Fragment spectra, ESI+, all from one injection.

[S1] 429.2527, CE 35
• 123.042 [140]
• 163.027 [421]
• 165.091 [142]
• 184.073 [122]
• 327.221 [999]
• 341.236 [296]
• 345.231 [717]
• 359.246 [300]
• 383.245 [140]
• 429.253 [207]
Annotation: No annotation. tR 11.3 min.

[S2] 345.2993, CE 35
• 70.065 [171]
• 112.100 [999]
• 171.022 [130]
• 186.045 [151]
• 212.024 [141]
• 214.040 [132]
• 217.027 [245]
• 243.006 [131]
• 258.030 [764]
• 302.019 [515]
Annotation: By mass alone: 70.065 C4H8N+. Often a marker: 70.065 (proline immonium); isomers are possible. The spectrum may be mixed. tR 11.3 min.

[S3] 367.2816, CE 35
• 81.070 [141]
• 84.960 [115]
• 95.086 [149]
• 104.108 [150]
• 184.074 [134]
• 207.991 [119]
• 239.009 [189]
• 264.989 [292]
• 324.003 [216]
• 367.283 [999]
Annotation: By mass alone: 104.108 C5H14NO+, 95.086 C7H11+, 81.070 C6H9+. Often a marker: 104.108 (choline); isomers are possible. The spectrum may be mixed. tR 11.3 min.

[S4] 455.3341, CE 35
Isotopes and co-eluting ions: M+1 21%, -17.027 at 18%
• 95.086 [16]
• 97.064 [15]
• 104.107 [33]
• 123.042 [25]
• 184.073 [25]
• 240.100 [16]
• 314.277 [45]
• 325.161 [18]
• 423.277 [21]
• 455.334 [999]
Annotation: By mass alone: 104.107 C5H14NO+, 97.064 C6H9O+, 95.086 C7H11+. Often a marker: 104.107 (choline); isomers are possible. tR 11.3 min.

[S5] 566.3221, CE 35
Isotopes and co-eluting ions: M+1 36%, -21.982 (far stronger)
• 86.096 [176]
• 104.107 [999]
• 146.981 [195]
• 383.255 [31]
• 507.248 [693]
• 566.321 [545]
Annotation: Tentatively the lipid LPC 20:4 (C28H50NO7P, [M+Na]+). tR 11.3 min.
Annotated peaks: 566.321 = C28H50NNaO7P+ (precursor); 507.248 = C25H41NaO7P+ loss of C3H9N; 146.981 = C2H5NaO4P+; 104.107 = C5H14NO+; 86.096 = C5H12N+

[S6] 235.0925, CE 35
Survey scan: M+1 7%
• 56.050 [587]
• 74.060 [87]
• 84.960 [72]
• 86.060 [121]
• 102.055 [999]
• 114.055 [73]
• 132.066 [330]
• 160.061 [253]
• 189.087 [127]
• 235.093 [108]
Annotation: Likely Ethylenediaminetriacetic acid, O=C(O)CNCCN(CC(=O)O)CC(=O)O (C8H14N2O6, [M+H]+). Class: Carboxylic acids and derivatives. tR 11.3 min.
Annotated peaks: 235.093 = C8H15N2O6+ (precursor); 189.087 = C7H13N2O4+ loss of CH2O2; 160.061 = C6H10NO4+ from *CCN(CC(=O)O)CC(=O)O; 132.066 = C5H10NO3+ loss of C3H5NO3; 114.055 = C5H8NO2+ loss of C3H7NO4; 102.055 = C4H8NO2+ from *CCNCC(=O)O; 86.060 = C4H8NO+ loss of C4H7NO5; 74.060 = C3H8NO+ loss of C5H7NO5; 56.050 = C3H6N+ loss of C5H9NO6
Possible structures for C8H14N2O6 [M+H]+ (probability): Ethylenediaminetriacetic acid, O=C(O)CNCCN(CC(=O)O)CC(=O)O, p=0.70; something else, p=0.30

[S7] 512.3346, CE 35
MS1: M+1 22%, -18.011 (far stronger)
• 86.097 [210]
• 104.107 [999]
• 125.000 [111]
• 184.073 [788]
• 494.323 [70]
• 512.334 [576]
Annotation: Tentatively the lipid LPC 16:0;O (C24H50NO8P, [M+H]+). tR 11.3 min.
Annotated peaks: 512.334 = C24H51NO8P+ (precursor); 494.323 = C24H49NO7P+ loss of H2O; 184.073 = C5H15NO4P+; 125.000 = C2H6O4P+; 104.107 = C5H14NO+; 86.097 = C5H12N+

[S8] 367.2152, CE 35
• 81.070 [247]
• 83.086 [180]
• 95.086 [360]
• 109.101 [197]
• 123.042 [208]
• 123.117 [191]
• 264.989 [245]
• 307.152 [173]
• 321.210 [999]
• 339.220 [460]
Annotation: Mass differences fit CO to 339.220, CH2O2 to 321.210. By mass alone: 123.117 C9H15+, 109.101 C8H13+, 95.086 C7H11+, 83.086 C6H11+, 81.070 C6H9+. The spectrum may be mixed. tR 11.4 min.

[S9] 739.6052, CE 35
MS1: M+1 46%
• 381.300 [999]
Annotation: Ion formula probably C42H84NaO8+. This scan alone may not settle the call. tR 11.4 min.
Annotated peaks: 381.300 = C23H41O4+

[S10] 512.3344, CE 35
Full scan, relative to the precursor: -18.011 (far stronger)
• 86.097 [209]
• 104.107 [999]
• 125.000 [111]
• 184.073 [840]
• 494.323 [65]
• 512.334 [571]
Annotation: Tentatively the lipid LPC 16:0;O (C24H50NO8P, [M+H]+). tR 11.4 min.
Annotated peaks: 512.334 = C24H51NO8P+ (precursor); 494.323 = C24H49NO7P+ loss of H2O; 184.073 = C5H15NO4P+; 125.000 = C2H6O4P+; 104.107 = C5H14NO+; 86.097 = C5H12N+

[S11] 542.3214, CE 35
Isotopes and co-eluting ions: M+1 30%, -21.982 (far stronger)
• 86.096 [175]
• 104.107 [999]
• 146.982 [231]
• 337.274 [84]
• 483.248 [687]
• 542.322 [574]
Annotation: Ion C26H50NNaO7P+, likely [M+Na]+ of C26H50NO7P; structure open. Class: Glycerophospholipids. tR 11.4 min.
Annotated peaks: 542.322 = C26H50NNaO7P+ (precursor); 483.248 = C23H41NaO7P+ loss of C3H9N; 337.274 = C21H37O3+; 146.982 = C2H5NaO4P+; 104.107 = C5H14NO+; 86.096 = C5H12N+

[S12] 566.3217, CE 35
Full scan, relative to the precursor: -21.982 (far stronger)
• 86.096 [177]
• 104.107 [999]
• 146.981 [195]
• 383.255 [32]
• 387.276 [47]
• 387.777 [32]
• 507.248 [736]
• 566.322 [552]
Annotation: Tentatively the lipid LPC 20:4 (C28H50NO7P, [M+Na]+). tR 11.4 min.
Annotated peaks: 566.322 = C28H50NNaO7P+ (precursor); 507.248 = C25H41NaO7P+ loss of C3H9N; 146.981 = C2H5NaO4P+; 104.107 = C5H14NO+; 86.096 = C5H12N+

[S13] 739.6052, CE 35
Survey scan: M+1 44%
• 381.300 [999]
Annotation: Probably MG 18:0, C21H42O4, as [2M+Na]+. This ion alone may not settle the call. tR 11.4 min.
Annotated peaks: 381.300 = C23H41O4+

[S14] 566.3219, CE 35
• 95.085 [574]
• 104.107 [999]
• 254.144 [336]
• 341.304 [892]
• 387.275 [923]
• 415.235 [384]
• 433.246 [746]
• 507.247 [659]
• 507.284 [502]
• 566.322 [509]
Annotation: Tentatively the lipid LPC 20:4 (C28H50NO7P, [M+Na]+). This scan alone may not settle the call. tR 11.5 min.
Annotated peaks: 566.322 = C28H50NNaO7P+ (precursor); 507.284 = C26H45NaO6P+ loss of C2H5NO; 507.247 = C25H41NaO7P+ loss of C3H9N; 341.304 = C21H41O3+; 104.107 = C5H14NO+; 95.085 = C7H11+

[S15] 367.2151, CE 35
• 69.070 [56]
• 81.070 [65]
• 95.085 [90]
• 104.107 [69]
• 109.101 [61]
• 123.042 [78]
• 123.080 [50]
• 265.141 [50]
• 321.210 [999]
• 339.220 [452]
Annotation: Ranked ion formulas (unconfirmed): C17H35O6S+, score 0.47; C20H32ClN2O2+, score 0.32. Mass differences fit CO to 339.220, CH2O2 to 321.210. By mass alone: 123.080 C8H11O+, 109.101 C8H13+, 104.107 C5H14NO+, 95.085 C7H11+, 81.070 C6H9+, 69.070 C5H9+. tR 11.5 min.

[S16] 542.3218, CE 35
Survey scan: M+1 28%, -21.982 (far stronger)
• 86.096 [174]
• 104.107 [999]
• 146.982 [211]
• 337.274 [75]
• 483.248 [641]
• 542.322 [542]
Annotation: Ion C26H50NNaO7P+, likely [M+Na]+ of C26H50NO7P; structure open. Class: Glycerophospholipids. tR 11.5 min.
Annotated peaks: 542.322 = C26H50NNaO7P+ (precursor); 483.248 = C23H41NaO7P+ loss of C3H9N; 337.274 = C21H37O3+; 146.982 = C2H5NaO4P+; 104.107 = C5H14NO+; 86.096 = C5H12N+

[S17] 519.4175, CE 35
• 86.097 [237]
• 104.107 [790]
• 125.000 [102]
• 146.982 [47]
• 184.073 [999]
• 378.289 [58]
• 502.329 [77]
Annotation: By mass alone: 104.107 C5H14NO+, 86.097 C5H12N+. Often a marker: 104.107 (choline); isomers are possible. The spectrum may be mixed. tR 11.5 min.

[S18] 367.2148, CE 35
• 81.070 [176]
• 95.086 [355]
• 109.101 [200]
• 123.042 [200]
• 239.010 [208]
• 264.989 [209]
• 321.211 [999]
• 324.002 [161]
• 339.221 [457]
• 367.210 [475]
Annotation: Mass differences fit CO to 339.221. By mass alone: 109.101 C8H13+, 95.086 C7H11+, 81.070 C6H9+. tR 11.5 min.

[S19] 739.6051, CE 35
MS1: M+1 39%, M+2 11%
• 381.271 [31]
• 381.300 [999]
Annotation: Probably MG 18:0, C21H42O4, as [2M+Na]+. This ion alone may not settle the call. tR 11.5 min.
Annotated peaks: 381.300 = C23H41O4+

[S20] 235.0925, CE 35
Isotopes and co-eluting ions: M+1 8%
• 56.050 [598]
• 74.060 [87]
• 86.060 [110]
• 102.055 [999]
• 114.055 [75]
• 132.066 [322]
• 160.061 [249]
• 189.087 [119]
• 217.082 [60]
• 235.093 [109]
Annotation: Likely Ethylenediaminetriacetic acid, O=C(O)CNCCN(CC(=O)O)CC(=O)O (C8H14N2O6, [M+H]+). Class: Carboxylic acids and derivatives. tR 11.6 min.
Annotated peaks: 235.093 = C8H15N2O6+ (precursor); 217.082 = C8H13N2O5+ loss of H2O; 189.087 = C7H13N2O4+ loss of CH2O2; 160.061 = C6H10NO4+ from *CCN(CC(=O)O)CC(=O)O; 132.066 = C5H10NO3+ loss of C3H5NO3; 114.055 = C5H8NO2+ loss of C3H7NO4; 102.055 = C4H8NO2+ from *CCNCC(=O)O; 86.060 = C4H8NO+ loss of C4H7NO5; 74.060 = C3H8NO+ loss of C5H7NO5; 56.050 = C3H6N+ loss of C5H9NO6
Possible structures for C8H14N2O6 [M+H]+ (probability): Ethylenediaminetriacetic acid, O=C(O)CNCCN(CC(=O)O)CC(=O)O, p=0.71; something else, p=0.29

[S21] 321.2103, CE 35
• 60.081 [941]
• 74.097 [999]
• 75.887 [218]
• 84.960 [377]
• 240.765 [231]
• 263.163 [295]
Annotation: By mass alone: 74.097 C4H12N+, 60.081 C3H10N+. tR 11.6 min.

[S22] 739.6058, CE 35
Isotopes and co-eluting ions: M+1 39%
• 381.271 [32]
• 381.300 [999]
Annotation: Probably MG 18:0, C21H42O4, as [2M+Na]+. This ion alone may not settle the call. tR 11.6 min.
Annotated peaks: 381.300 = C23H41O4+

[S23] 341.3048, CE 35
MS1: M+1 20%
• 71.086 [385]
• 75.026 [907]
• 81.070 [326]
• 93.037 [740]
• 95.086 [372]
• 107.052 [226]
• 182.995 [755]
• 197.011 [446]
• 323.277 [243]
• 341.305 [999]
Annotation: Ion formula probably C21H41O3+. This scan alone may not settle the call. Much of the strong signal is not assigned to this ion. tR 11.6 min.

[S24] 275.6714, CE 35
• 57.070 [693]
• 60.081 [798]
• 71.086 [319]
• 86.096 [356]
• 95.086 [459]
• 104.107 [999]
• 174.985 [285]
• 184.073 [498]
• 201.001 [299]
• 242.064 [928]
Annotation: By mass alone: 71.086 C5H11+, 60.081 C3H10N+, 57.070 C4H9+. The spectrum may be mixed. tR 11.6 min.

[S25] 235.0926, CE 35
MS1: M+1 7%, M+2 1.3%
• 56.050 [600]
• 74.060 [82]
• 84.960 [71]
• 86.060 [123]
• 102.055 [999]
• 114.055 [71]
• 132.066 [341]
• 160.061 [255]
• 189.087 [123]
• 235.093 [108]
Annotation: Likely Ethylenediaminetriacetic acid, O=C(O)CNCCN(CC(=O)O)CC(=O)O (C8H14N2O6, [M+H]+). Class: Carboxylic acids and derivatives. tR 11.6 min.
Annotated peaks: 235.093 = C8H15N2O6+ (precursor); 189.087 = C7H13N2O4+ loss of CH2O2; 160.061 = C6H10NO4+ from *CCN(CC(=O)O)CC(=O)O; 132.066 = C5H10NO3+ loss of C3H5NO3; 114.055 = C5H8NO2+ loss of C3H7NO4; 102.055 = C4H8NO2+ from *CCNCC(=O)O; 86.060 = C4H8NO+ loss of C4H7NO5; 74.060 = C3H8NO+ loss of C5H7NO5; 56.050 = C3H6N+ loss of C5H9NO6
Possible structures for C8H14N2O6 [M+H]+ (probability): Ethylenediaminetriacetic acid, O=C(O)CNCCN(CC(=O)O)CC(=O)O, p=0.70; something else, p=0.30

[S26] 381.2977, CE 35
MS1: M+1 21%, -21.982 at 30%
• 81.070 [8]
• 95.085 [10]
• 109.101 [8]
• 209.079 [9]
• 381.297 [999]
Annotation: Probably MG 18:0, C21H42O4, as [M+Na]+. This ion alone may not settle the call. tR 11.6 min.
Annotated peaks: 381.297 = C21H42NaO4+ (precursor); 109.101 = C8H13+; 95.085 = C7H11+; 81.070 = C6H9+

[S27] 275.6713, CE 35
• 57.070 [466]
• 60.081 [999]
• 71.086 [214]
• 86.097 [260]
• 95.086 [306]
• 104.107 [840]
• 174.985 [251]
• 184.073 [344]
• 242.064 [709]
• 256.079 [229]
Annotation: Reads as multiply charged ion. This ion alone may not settle the call. The spectrum may be mixed. tR 11.7 min.

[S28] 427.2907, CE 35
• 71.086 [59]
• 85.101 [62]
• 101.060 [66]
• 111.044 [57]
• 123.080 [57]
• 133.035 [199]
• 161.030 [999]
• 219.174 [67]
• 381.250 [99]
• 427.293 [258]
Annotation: By mass alone: 123.080 C8H11O+, 111.044 C6H7O2+, 101.060 C5H9O2+, 85.101 C6H13+, 71.086 C5H11+. tR 11.7 min.

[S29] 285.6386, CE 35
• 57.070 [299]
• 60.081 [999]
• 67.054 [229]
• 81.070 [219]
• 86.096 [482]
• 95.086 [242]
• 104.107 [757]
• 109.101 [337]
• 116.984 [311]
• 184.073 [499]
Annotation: By mass alone: 81.070 C6H9+, 67.054 C5H7+, 60.081 C3H10N+, 57.070 C4H9+. The spectrum may be mixed. tR 11.7 min.

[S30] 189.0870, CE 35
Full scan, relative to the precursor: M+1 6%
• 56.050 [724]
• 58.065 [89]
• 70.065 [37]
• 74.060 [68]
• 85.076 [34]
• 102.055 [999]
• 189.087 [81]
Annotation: [M+H]+ of C7H12N2O4; best candidate, uncertain: 2-[3-(carboxymethyl)imidazolidin-1-yl]acetic acid, O=C(O)CN1CCN(CC(=O)O)C1. Class: Carboxylic acids and derivatives. tR 11.7 min.
Annotated peaks: 189.087 = C7H13N2O4+ (precursor); 102.055 = C4H8NO2+ loss of C3H5NO2; 74.060 = C3H8NO+ loss of C4H5NO3; 58.065 = C3H8N+ loss of C4H5NO4; 56.050 = C3H6N+ loss of C4H7NO4
Possible structures for C7H12N2O4 [M+H]+ (probability): 2-[3-(carboxymethyl)imidazolidin-1-yl]acetic acid, O=C(O)CN1CCN(CC(=O)O)C1, p=0.62; something else, p=0.38

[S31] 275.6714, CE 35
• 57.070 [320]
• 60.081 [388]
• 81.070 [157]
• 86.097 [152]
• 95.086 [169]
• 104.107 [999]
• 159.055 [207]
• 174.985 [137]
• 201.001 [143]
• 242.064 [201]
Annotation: Reads as multiply charged ion. This ion alone may not settle the call. The spectrum may be mixed. tR 11.7 min.

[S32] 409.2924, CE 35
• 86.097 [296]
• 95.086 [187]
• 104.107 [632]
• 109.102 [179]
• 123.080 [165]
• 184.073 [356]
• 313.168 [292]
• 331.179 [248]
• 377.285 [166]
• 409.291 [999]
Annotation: By mass alone: 123.080 C8H11O+, 109.102 C8H13+, 104.107 C5H14NO+, 86.097 C5H12N+. Often a marker: 104.107 (choline); isomers are possible. tR 11.7 min.

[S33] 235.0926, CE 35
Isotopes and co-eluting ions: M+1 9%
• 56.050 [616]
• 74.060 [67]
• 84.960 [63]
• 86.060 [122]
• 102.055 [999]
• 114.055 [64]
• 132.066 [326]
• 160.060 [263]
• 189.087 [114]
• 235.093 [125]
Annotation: Likely Ethylenediaminetriacetic acid, O=C(O)CNCCN(CC(=O)O)CC(=O)O (C8H14N2O6, [M+H]+). Class: Carboxylic acids and derivatives. tR 11.7 min.
Annotated peaks: 235.093 = C8H15N2O6+ (precursor); 189.087 = C7H13N2O4+ loss of CH2O2; 160.060 = C6H10NO4+ from *CCN(CC(=O)O)CC(=O)O; 132.066 = C5H10NO3+ loss of C3H5NO3; 114.055 = C5H8NO2+ loss of C3H7NO4; 102.055 = C4H8NO2+ from *CCNCC(=O)O; 86.060 = C4H8NO+ loss of C4H7NO5; 74.060 = C3H8NO+ loss of C5H7NO5; 56.050 = C3H6N+ loss of C5H9NO6
Possible structures for C8H14N2O6 [M+H]+ (probability): Ethylenediaminetriacetic acid, O=C(O)CNCCN(CC(=O)O)CC(=O)O, p=0.71; something else, p=0.29

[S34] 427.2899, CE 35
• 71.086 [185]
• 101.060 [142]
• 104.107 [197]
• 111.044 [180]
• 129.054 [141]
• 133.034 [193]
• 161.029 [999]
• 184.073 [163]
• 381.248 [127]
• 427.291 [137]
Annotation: Mass differences fit C2H6O to 381.248. By mass alone: 129.054 C6H9O3+, 111.044 C6H7O2+, 104.107 C5H14NO+, 101.060 C5H9O2+, 71.086 C5H11+. Often a marker: 104.107 (choline); isomers are possible. tR 11.7 min.

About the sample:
Mass spectrometer: Thermo Orbitrap ID-X tribrid
Sample: run type: pooled QC; chromatography: Reversed phase; Thermo Accucore C18 (100 2.1mm, 2.6um); material: Blood (plasma)
Dataset: Metabolomics of COVID patients
